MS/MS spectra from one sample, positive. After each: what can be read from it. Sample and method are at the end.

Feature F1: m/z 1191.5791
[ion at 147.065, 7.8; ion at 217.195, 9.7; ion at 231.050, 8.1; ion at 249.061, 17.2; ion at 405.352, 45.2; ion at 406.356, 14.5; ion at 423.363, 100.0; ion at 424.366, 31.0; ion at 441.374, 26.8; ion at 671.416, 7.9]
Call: Composition C57H91O26+; not identified further. This scan alone may not settle the call. Eluted at 4.9 min.

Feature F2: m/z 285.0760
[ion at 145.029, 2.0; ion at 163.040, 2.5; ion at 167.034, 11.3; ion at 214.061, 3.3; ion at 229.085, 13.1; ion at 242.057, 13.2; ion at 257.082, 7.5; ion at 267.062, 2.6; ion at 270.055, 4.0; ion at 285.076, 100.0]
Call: Tentatively Prunetin, COc1cc(O)c2c(=O)c(-c3ccc(O)cc3)coc2c1 (C16H12O5, [M+H]+). Eluted at 5.8 min.
Ranked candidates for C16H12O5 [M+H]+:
  55% Prunetin, COc1cc(O)c2c(=O)c(-c3ccc(O)cc3)coc2c1
  3% 4,5-dihydroxy-7-methoxy-3-phenylchromen-2-one, COc1cc(O)c2c(O)c(-c3ccccc3)c(=O)oc2c1
  42% none of these
Annotated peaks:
  m/z 167.034 C8H7O4+
  m/z 229.085 C14H13O3+
  m/z 242.057 C14H10O4+•
  m/z 285.076 precursor

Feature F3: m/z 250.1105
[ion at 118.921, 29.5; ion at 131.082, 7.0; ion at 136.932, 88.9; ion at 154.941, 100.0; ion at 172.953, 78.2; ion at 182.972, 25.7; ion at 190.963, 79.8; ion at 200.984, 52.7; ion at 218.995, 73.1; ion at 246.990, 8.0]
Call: No confident match or formula. Eluted at 7.0 min.

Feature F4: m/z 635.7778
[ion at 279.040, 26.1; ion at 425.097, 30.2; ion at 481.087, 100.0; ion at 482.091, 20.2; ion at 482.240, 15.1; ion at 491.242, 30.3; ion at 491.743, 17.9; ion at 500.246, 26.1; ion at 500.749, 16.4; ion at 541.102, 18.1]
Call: Unassigned. Eluted at 4.9 min.

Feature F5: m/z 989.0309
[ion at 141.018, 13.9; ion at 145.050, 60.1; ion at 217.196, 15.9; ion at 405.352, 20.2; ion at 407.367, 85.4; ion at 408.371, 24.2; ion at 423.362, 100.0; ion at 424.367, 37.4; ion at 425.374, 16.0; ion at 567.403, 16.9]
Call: Low-mass fragments fit 145.050 C6H9O4+, 141.018 C6H5O4+. Eluted at 6.3 min.

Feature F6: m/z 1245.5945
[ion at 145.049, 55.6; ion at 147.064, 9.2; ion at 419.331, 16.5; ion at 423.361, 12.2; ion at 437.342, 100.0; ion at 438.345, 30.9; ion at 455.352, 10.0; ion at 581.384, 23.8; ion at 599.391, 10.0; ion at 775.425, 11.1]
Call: Low-mass fragments fit 145.049 C6H9O4+. Eluted at 4.8 min.

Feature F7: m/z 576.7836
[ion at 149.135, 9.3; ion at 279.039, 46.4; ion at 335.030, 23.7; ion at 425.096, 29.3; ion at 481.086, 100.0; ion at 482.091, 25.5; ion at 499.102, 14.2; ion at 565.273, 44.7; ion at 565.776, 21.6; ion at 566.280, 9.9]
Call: Unknown. Eluted at 6.8 min.

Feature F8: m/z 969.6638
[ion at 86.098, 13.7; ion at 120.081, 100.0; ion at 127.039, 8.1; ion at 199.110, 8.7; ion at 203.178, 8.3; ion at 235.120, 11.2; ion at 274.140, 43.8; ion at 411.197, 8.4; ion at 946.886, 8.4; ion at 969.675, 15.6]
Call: Low-mass fragments fit 127.039 C6H7O3+, 120.081 C8H10N+. Possible markers: 120.081 (phenylalanine immonium). Eluted at 5.5 min.

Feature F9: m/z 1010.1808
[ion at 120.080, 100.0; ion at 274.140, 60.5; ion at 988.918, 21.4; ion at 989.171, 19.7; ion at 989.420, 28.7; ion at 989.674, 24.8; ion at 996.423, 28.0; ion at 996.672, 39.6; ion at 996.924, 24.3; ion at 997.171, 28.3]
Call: Low-mass fragments fit 120.080 C8H10N+. Possible markers: 120.080 (phenylalanine immonium). Eluted at 5.0 min.

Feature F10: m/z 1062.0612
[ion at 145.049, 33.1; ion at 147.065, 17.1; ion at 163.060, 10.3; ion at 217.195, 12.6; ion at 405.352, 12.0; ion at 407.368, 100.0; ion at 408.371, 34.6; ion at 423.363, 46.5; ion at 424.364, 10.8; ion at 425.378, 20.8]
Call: Low-mass fragments fit 163.060 C6H11O5+, 147.065 C6H11O4+, 145.049 C6H9O4+. Eluted at 6.2 min.

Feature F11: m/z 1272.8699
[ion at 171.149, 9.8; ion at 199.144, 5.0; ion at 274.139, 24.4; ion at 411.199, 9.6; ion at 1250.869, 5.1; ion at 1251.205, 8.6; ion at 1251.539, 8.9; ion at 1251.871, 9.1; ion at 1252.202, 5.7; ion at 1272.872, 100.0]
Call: Low-mass fragments fit 171.149 C9H19N2O+. Eluted at 5.3 min.

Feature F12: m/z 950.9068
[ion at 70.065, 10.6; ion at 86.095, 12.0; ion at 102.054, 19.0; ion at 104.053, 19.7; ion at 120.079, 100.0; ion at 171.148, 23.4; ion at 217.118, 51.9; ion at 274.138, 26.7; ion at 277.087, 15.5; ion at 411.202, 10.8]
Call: Low-mass fragments fit 70.065 C4H8N+. Eluted at 5.5 min.

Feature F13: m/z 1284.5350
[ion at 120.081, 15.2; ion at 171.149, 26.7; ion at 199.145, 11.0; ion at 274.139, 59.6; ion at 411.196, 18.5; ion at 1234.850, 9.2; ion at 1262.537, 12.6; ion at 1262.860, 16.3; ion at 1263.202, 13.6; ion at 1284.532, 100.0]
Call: Low-mass fragments fit 171.149 C9H19N2O+, 120.081 C8H10N+. Possible markers: 120.081 (phenylalanine immonium). Eluted at 5.4 min.

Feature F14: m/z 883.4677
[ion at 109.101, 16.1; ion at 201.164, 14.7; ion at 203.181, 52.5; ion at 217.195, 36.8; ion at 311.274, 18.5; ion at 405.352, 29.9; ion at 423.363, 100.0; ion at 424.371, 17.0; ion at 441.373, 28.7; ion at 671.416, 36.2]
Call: Tentative composition C45H71O17+. Eluted at 5.3 min.

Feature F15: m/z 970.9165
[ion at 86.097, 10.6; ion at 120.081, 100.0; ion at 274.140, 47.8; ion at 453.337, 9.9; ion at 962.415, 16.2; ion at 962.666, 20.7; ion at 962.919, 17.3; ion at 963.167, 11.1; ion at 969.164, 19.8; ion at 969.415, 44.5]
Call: Low-mass fragments fit 120.081 C8H10N+, 86.097 C5H12N+. Possible markers: 120.081 (phenylalanine immonium). Eluted at 5.0 min.

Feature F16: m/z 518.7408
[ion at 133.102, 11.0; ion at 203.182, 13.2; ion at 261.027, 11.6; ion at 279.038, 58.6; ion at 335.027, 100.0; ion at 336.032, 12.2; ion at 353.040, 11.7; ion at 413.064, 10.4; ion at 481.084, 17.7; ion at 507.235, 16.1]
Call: Unknown. Eluted at 5.1 min.

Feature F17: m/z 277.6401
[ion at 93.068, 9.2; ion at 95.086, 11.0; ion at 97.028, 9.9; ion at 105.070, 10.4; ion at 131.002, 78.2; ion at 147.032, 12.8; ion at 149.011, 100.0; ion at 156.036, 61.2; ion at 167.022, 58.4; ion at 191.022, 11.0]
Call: No annotation. Eluted at 6.8 min.

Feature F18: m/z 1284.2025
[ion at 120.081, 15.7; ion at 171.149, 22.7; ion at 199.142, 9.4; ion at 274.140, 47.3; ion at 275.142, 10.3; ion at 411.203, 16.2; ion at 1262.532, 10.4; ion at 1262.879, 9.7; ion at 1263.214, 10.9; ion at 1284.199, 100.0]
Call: Low-mass fragments fit 171.149 C9H19N2O+, 120.081 C8H10N+. Possible markers: 120.081 (phenylalanine immonium). Eluted at 5.4 min.

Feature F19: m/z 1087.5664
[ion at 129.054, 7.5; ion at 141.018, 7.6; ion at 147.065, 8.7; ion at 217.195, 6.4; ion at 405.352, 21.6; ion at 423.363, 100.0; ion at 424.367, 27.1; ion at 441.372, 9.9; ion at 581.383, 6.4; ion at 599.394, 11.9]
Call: Composition C54H87O22+; not identified further. Eluted at 5.7 min.

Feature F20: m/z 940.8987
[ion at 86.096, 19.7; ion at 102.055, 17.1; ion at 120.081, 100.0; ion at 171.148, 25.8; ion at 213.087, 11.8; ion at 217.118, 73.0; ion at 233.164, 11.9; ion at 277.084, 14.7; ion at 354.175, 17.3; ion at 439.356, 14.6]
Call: Low-mass fragments fit 120.081 C8H10N+, 102.055 C4H8NO2+, 86.096 C5H12N+. Possible markers: 120.081 (phenylalanine immonium), 86.096 (leucine or isoleucine immonium). Eluted at 5.4 min.

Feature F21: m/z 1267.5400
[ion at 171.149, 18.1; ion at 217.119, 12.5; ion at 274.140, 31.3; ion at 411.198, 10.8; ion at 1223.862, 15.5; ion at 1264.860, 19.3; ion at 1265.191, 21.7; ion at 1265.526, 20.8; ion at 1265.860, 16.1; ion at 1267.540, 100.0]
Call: Low-mass fragments fit 171.149 C9H19N2O+. Eluted at 5.5 min.

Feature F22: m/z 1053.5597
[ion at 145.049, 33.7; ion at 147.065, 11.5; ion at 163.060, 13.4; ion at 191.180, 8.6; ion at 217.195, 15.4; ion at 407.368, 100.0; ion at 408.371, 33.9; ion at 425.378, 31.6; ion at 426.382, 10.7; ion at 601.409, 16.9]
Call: Tentatively CC1OC(OC2C(OC3C(OC4CCC5(C)C(CCC6(C)C5CC=C5C7CC(C)(C)CC(O)C7(C)CCC56C)C4(C)C)OC(C(=O)O)C(O)C3O)OC(CO)C(O)C2OC2OC(CO)C(O)C(O)C2O)C(O)C(O)C1O or a related isomer (C54H88O22, [M+H-2H2O]+). Eluted at 6.2 min.
Ranked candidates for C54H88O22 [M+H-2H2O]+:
  8% CC1OC(OC2C(OC3C(OC4CCC5(C)C(CCC6(C)C5CC=C5C7CC(C)(C)CC(O)C7(C)CCC56C)C4(C)C)OC(C(=O)O)C(O)C3O)OC(CO)C(O)C2OC2OC(CO)C(O)C(O)C2O)C(O)C(O)C1O
  5% CC1OC(OC2C(OC3C(OC4CCC5(C)C(CCC6(C)C5CC=C5C7CC(C)(C)CC(OC8OC(CO)C(O)C(O)C8O)C7(C)CCC56C)C4(C)C)OC(C(=O)O)C(O)C3O)OC(CO)C(O)C2O)C(O)C(O)C1O
  87% none of these
Annotated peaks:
  m/z 145.049 C6H9O4+
  m/z 147.065 C6H11O4+
  m/z 163.060 C6H11O5+
  m/z 191.180 C14H23+
  m/z 217.195 C16H25+
  m/z 407.368 C30H47+
  m/z 425.378 C30H49O+
  m/z 601.409 C36H57O7+

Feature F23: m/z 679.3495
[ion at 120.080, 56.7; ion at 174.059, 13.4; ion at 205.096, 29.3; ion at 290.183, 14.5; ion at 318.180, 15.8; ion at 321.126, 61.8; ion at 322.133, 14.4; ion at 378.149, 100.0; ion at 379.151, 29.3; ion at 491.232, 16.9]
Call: Tentative composition C40H47N4O6+. Eluted at 5.2 min.
Annotated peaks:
  m/z 120.080 C8H10N+
  m/z 205.096 C11H13N2O2+
  m/z 318.180 C17H24N3O3+
  m/z 322.133 C22H16N3+
  m/z 378.149 C26H20NO2+
  m/z 491.232 C32H31N2O3+

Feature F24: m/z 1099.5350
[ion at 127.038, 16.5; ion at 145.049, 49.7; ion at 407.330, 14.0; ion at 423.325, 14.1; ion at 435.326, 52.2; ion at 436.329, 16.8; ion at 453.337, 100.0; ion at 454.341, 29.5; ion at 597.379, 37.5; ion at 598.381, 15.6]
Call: Tentative composition C54H83O23+. Eluted at 5.3 min.
Annotated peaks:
  m/z 127.038 C6H7O3+
  m/z 145.049 C6H9O4+
  m/z 407.330 C29H43O+
  m/z 423.325 C29H43O2+
  m/z 435.326 C30H43O2+
  m/z 453.337 C30H45O3+

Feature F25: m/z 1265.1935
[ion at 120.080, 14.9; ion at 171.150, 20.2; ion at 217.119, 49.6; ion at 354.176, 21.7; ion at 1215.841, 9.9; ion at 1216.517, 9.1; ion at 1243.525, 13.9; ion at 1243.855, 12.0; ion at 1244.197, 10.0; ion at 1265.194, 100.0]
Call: Low-mass fragments fit 120.080 C8H10N+. Possible markers: 120.080 (phenylalanine immonium). Eluted at 5.4 min.

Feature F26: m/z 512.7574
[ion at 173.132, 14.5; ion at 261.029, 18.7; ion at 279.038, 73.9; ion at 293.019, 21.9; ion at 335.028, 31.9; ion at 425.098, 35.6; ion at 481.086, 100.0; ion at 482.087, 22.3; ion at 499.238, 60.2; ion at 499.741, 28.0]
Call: Low-mass fragments fit 173.132 C13H17+. Eluted at 6.0 min.

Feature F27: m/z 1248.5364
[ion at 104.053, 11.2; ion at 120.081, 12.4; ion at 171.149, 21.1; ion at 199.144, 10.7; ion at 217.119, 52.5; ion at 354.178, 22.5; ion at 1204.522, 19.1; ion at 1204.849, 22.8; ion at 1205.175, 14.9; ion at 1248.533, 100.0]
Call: Low-mass fragments fit 171.149 C9H19N2O+, 120.081 C8H10N+. Possible markers: 120.081 (phenylalanine immonium). Eluted at 5.5 min.

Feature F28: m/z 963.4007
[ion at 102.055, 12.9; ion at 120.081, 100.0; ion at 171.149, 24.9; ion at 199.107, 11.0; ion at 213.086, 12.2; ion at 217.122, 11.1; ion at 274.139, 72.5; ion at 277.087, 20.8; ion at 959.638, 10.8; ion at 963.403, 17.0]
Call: Low-mass fragments fit 171.149 C9H19N2O+, 120.081 C8H10N+. Possible markers: 120.081 (phenylalanine immonium). Eluted at 5.4 min.

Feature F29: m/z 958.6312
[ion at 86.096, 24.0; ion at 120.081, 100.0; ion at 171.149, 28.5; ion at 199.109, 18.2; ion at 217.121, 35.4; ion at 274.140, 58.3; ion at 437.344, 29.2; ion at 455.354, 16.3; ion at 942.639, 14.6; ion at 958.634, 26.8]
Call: Low-mass fragments fit 171.149 C9H19N2O+, 120.081 C8H10N+, 86.096 C5H12N+. Possible markers: 120.081 (phenylalanine immonium), 86.096 (leucine or isoleucine immonium). Eluted at 5.4 min.

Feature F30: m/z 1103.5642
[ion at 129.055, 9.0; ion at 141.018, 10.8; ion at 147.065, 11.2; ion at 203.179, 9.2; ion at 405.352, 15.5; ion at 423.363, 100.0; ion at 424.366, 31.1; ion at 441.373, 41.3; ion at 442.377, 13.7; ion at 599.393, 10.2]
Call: Tentatively CC1OC(OC2C(OC3C(OC4CCC5(C)C(CCC6(C)C5CC=C5C7CC(C)(C)C(OC8OC(C)C(O)C(O)C8O)CC7(C)CCC56C)C4(C)CO)OC(C(=O)O)C(O)C3O)OC(C(=O)O)C(O)C2O)C(O)C(O)C1O or a related isomer (C54H86O23, [M+H]+). Eluted at 5.0 min.
Annotated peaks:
  m/z 129.055 C6H9O3+
  m/z 141.018 C6H5O4+
  m/z 147.065 C6H11O4+
  m/z 203.179 C15H23+
  m/z 405.352 C30H45+
  m/z 423.363 C30H47O+
  m/z 441.373 C30H49O2+

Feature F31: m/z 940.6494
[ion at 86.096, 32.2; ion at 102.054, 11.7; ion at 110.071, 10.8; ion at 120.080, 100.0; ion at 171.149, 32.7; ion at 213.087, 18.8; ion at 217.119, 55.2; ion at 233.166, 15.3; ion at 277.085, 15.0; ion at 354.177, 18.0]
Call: Low-mass fragments fit 171.149 C9H19N2O+, 120.080 C8H10N+, 110.071 C5H8N3+, 86.096 C5H12N+. Possible markers: 120.080 (phenylalanine immonium), 86.096 (leucine or isoleucine immonium). Eluted at 5.3 min.

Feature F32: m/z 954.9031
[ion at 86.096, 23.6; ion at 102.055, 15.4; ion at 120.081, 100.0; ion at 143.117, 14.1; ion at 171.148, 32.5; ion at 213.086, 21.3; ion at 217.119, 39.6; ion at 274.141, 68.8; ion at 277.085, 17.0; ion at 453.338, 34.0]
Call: Low-mass fragments fit 120.081 C8H10N+, 102.055 C4H8NO2+, 86.096 C5H12N+. Possible markers: 120.081 (phenylalanine immonium), 86.096 (leucine or isoleucine immonium). Eluted at 5.4 min.

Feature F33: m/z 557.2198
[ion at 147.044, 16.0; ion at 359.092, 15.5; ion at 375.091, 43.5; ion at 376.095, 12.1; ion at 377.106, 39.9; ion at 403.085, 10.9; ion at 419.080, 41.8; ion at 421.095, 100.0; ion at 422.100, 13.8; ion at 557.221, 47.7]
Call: Tentative composition C24H38NaO13+. Eluted at 4.8 min.
Annotated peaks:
  m/z 147.044 C9H7O2+
  m/z 375.091 C15H19O11+
  m/z 377.106 C13H22NaO11+
  m/z 403.085 C16H19O12+
  m/z 421.095 C14H22NaO13+
  m/z 557.221 precursor

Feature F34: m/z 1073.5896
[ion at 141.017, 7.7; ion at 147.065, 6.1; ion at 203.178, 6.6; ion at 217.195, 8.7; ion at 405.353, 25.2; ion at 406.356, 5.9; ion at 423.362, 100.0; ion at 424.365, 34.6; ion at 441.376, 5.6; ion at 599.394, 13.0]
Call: Ion C54H89O21+, likely [M+H]+ of C54H88O21; structure open. Eluted at 6.8 min.
Annotated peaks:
  m/z 141.017 C6H5O4+
  m/z 147.065 C6H11O4+
  m/z 217.195 C16H25+
  m/z 423.362 C30H47O+
  m/z 599.394 C36H55O7+

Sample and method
Source given for the study: food metagenome
Acquired on: maXis
Extract: ethanol-water
Material: food
Method: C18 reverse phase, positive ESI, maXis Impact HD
Dataset: GFOP - Food - Plate1-26;28
Accession: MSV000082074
